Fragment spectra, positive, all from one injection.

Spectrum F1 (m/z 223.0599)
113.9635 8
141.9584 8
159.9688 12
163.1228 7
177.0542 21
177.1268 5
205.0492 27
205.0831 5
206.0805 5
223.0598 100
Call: Likely formula C11H10O5 ([M+H]+, ion C11H11O5+). Elutes at 165 s.

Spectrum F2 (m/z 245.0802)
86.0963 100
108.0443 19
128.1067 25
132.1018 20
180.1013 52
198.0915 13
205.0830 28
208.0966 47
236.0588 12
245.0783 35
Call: Small ions: 128.1067 C7H14NO+, 108.0443 C6H6NO+, 86.0963 C5H12N+. Commonly read as 86.0963 (leucine or isoleucine immonium), though other structures fit. No confident formula. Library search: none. Elutes at 165 s.

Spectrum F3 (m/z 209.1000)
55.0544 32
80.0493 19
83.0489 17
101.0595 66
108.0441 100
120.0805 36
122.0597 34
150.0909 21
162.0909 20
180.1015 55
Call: Ion formula C11H14NO3+; adduct and structure open. What was isolated is the M+1 isotope of that ion. Elutes at 164 s.

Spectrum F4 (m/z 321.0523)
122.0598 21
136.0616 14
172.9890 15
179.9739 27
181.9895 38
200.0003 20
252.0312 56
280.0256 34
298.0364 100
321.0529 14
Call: Probably not a sample metabolite as such: iron adduct ion, FeC13H17N2O4+. Elutes at 163 s.

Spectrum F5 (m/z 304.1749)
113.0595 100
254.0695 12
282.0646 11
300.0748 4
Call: Tentatively C=C(C)C(=O)OCCOCCOCCOC(=O)C(=C)C (C14H22O6, [M+NH4]+). Class: Carboxylic acids and derivatives. Elutes at 164 s.
Assigned peaks: m/z 113.0595 C6H9O2+
Possible structures for C14H22O6 [M+NH4]+ (probability): C=C(C)C(=O)OCCOCCOCCOC(=O)C(=C)C (64%); not listed (36%)

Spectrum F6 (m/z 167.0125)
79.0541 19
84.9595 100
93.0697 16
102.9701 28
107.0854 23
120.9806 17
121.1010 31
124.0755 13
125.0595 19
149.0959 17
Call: Probably not a sample metabolite as such: calcium adduct ion, CaC5H7N2O2+. A better scan would help confirm this. Elutes at 166 s.

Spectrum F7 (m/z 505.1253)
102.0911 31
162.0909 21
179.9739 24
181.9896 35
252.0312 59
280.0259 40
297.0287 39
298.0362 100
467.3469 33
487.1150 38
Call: Probably not a sample metabolite as such: iron adduct ion, FeC16H35NO11S+. Elutes at 166 s.

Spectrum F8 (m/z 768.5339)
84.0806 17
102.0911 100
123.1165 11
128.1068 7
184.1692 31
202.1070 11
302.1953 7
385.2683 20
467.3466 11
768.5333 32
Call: Small ions: 128.1068 C7H14NO+, 123.1165 C9H15+, 102.0911 C5H12NO+, 84.0806 C5H10N+. Commonly read as 84.0806 (lysine or pipecolate immonium), though other structures fit. No confident formula. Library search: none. Elutes at 165 s.

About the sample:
Sample origin: Alternaria
Acquired on: Q Exactive
Sample: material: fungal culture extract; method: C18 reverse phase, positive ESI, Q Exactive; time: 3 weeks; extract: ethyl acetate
Data set: Chemical and Genetic Fungal Diversity
Tags: LCMS, ALTERNARIA
